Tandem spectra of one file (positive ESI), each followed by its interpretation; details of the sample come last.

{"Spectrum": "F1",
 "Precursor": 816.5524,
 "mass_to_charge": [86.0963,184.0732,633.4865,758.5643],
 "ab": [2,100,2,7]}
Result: Ion formula probably C45H80NNaO8P+. This ion alone may not settle the call. The spectrum may be mixed. Retention 10.8 min. Energy setting: 30.

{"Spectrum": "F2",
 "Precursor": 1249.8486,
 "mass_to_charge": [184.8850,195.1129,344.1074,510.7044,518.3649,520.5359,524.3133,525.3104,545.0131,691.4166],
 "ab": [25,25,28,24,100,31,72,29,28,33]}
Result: Ion formula probably C62H113N12O14+. Some main peaks are unassigned, so the spectrum may be mixed. Retention 11.1 min. Energy setting: 30.

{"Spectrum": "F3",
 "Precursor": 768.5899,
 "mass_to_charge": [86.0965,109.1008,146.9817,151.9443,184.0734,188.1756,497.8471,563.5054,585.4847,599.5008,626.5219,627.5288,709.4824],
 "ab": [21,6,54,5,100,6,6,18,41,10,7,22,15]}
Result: Ion formula probably C44H83NO7P+. The spectrum may be mixed. Retention 11.3 min. Energy setting: 30.

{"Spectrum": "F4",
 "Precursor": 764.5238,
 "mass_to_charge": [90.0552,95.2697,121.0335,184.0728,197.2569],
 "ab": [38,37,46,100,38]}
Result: Ion formula probably C43H75NO8P+. This scan alone may not settle the call. Retention 11.3 min. Energy setting: 30.
Fragment ions: 184.0728 C5H15NO4P+ | 90.0552 C3H8NO2+

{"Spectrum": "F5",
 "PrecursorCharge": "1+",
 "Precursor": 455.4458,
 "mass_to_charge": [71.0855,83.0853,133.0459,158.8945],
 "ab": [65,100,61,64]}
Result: Ion formula probably C29H59O3+. Retention 11.3 min. Energy setting: 30.
Fragment ions: 83.0853 C6H11+ | 71.0855 C5H11+
Ranked candidates for C29H58O3 [M+H]+: undecyl 12-hydroxyoctadecanoate, CCCCCCCCCCCOC(=O)CCCCCCCCCCC(O)CCCCCC 0.18 | 3-hydroxynonacosanoic acid, CCCCCCCCCCCCCCCCCCCCCCCCCCC(O)CC(=O)O 0.05 | 8-hydroxynonadecyl decanoate, CCCCCCCCCCCC(O)CCCCCCCOC(=O)CCCCCCCCC 0.04 | none of these 0.73

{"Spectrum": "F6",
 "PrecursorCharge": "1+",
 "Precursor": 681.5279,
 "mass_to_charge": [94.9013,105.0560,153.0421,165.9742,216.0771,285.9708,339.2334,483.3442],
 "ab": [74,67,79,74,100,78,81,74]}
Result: Ion formula probably C43H70NO5+. The selected precursor is its M+1 isotope peak. Retention 11.4 min. Energy setting: 30.

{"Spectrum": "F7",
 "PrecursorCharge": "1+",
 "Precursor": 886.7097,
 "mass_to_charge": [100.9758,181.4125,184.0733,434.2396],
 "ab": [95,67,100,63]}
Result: Ion formula probably C50H98N2O8P+. The selected precursor is its M+1 isotope peak. Retention 11.4 min. Energy setting: 30.

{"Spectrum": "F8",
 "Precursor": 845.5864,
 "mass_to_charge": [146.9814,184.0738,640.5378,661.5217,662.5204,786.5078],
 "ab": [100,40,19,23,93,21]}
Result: Ion formula probably C47H84NNaO8P+. The spectrum may be mixed. Retention 11.6 min. Energy setting: 30.

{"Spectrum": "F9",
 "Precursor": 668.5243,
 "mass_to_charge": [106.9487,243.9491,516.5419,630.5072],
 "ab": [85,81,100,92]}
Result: Likely inorganic or metal-containing ion. Retention 11.9 min. Energy setting: 30.

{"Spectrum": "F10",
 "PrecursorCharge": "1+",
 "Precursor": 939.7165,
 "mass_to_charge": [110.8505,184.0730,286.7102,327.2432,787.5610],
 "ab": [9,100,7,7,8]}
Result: Ion formula probably C53H100N2O9P+. Retention 12.1 min. Energy setting: 30.
Fragment ions: 184.0730 C5H15NO4P+

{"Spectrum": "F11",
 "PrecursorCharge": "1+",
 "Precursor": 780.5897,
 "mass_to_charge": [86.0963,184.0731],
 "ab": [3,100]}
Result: Ion formula probably C45H83NO7P+. Retention 12.2 min. Energy setting: 30.
Fragment ions: 184.0731 C5H15NO4P+

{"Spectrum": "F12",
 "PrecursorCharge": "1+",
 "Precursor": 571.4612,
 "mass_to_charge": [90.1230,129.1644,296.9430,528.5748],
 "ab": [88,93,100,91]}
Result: The ion is C29H64NO9+. The selected precursor is its M+1 isotope peak. Retention 12.2 min. Energy setting: 30.

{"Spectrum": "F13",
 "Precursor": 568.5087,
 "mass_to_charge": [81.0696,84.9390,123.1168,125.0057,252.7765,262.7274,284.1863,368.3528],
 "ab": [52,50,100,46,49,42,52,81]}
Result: Ion formula probably C38H66NO2+. The spectrum may be mixed. Retention 12.2 min. Energy setting: 30.

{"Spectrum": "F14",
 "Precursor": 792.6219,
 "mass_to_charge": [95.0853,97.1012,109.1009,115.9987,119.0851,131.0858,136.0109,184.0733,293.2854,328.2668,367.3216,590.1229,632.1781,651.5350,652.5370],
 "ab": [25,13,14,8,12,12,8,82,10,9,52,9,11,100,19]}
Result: Low-mass fragments fit 131.0858 C10H11+, 119.0851 C9H11+, 109.1009 C8H13+, 97.1012 C7H13+, 95.0853 C7H11+. Formula: undetermined. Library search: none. The spectrum may be mixed. Retention 12.6 min. Energy setting: 30.

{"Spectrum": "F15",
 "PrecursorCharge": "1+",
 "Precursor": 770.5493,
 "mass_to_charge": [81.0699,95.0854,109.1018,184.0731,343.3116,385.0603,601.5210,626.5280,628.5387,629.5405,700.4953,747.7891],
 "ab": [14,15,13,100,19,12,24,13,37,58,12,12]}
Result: Low-mass fragments fit 95.0854 C7H11+, 81.0699 C6H9+. Formula: undetermined. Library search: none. Retention 12.6 min. Energy setting: 30.

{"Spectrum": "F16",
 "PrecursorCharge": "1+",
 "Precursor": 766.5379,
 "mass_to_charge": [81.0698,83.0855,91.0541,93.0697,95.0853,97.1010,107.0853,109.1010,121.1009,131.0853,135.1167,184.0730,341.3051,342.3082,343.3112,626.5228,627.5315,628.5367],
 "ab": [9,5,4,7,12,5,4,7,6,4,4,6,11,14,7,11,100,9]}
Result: The ion is C43H77NO8P+. Retention 12.7 min. Energy setting: 30.

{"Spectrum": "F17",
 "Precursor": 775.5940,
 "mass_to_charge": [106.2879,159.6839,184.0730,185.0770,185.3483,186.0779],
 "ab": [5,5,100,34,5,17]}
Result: Ion formula probably C42H84N2O8P+. This ion alone may not settle the call. Retention 12.7 min. Energy setting: 30.
Fragment ions: 184.0730 C5H15NO4P+

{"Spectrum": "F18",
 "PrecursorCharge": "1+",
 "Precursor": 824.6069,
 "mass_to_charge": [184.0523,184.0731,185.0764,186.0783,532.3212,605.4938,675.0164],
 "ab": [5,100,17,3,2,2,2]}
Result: Ion formula probably C47H85NO8P+. Retention 12.9 min. Energy setting: 30.

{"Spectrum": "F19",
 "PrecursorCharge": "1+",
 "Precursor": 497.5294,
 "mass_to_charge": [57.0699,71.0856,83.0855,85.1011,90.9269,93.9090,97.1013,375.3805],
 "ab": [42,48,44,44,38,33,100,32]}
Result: Ion formula probably C33H69O2+. Retention 13.0 min. Energy setting: 30.
Fragment ions: 97.1013 C7H13+ | 85.1011 C6H13+ | 83.0855 C6H11+ | 71.0856 C5H11+ | 57.0699 C4H9+
Ranked candidates for C33H68O2 [M+H]+: tritriacontane-1,33-diol, OCCCCCCCCCCCCCCCCCCCCCCCCCCCCCCCCCO 0.09 | CCCCCCCCCCCCCCCC(O)CCCCCCCCCCCCCCCCCO (in silico) 0.05 | none of these 0.86

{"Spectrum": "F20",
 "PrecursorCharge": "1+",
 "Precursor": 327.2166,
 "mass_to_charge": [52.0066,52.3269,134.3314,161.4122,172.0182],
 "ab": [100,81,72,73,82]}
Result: Ion formula probably C18H31O5+. This ion alone may not settle the call. Some main peaks are unassigned, so the spectrum may be mixed. The spectrum may be mixed. Retention 13.1 min. Energy setting: 30.

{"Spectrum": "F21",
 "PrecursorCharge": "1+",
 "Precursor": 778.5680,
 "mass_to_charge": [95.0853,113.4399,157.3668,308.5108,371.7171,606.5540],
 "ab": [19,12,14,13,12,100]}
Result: Ion formula probably C42H82O10P+. The selected precursor is its M+1 isotope peak. Retention 13.2 min. Energy setting: 30.

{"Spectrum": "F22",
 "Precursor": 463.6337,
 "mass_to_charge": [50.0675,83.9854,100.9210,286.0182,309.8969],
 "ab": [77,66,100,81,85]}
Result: Likely inorganic or metal-containing ion. Retention 13.2 min. Energy setting: 30.

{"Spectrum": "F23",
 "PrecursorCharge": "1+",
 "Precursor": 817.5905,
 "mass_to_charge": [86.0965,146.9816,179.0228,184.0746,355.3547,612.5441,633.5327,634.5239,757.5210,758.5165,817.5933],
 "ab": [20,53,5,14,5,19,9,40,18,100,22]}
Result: The ion is C46H84NNaO7P+. Likely class: Glycerophospholipids. The selected precursor is its M+1 isotope peak. Retention 13.5 min. Energy setting: 30.

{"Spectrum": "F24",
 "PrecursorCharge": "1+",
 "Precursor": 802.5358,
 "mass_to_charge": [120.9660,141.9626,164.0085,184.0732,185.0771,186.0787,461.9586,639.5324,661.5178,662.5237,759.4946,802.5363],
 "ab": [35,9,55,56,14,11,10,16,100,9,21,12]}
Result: Ion formula probably C44H78NNaO8P+. Retention 13.5 min. Energy setting: 30.
Fragment ions: 802.5363 C44H78NNaO8P+ (precursor) | 661.5178 C40H72NO4P+• | 164.0085 C2H8NNaO4P+

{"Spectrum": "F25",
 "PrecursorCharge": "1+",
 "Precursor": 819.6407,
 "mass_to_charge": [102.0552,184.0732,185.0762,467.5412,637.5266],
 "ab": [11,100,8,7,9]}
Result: Ion formula probably C45H90N2O8P+. Retention 13.6 min. Energy setting: 30.

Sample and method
Organism or sample type: Caenorhabditis elegans
Acquired on: Thermo Orbitrap ID-X Tribrid
Method: positive mode lipidomics, C18
Material: whole worms (day 1 adults)
Genotype: wild type
Time: day 1 adult
Medium: NGM plates with OP50, 51 mM NaCl
Sample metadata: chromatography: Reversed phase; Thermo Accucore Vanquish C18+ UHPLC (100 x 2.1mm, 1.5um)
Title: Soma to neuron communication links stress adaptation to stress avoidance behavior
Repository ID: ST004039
